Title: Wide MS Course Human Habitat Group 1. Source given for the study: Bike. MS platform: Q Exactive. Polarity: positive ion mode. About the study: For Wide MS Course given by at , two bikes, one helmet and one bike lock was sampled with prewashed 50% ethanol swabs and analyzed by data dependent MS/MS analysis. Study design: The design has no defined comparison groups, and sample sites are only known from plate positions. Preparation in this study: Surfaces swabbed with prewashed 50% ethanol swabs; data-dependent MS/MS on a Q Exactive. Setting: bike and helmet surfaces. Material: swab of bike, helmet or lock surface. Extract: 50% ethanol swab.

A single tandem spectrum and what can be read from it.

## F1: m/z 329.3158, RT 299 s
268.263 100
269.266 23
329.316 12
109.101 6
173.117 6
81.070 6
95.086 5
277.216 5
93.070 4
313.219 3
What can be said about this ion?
Ion C19H41N2O2+, likely [M+H]+ of C19H40N2O2; structure open. Confidence 0.89.
Chance of each structure for C19H40N2O2 [M+H]+: N,N-dimethyl-3-(tetradecanoylamino)propan-1-amine oxide, CCCCCCCCCCCCCC(=O)NCCC[N+](C)(C)[O-], p=44%; not listed, p=56%
Assigned peaks: 81.070 C6H9+; 95.086 C7H11+; 109.101 C8H13+; 268.263 C17H34NO+ loss of C2H7NO; 329.316 C19H41N2O2+ (precursor)
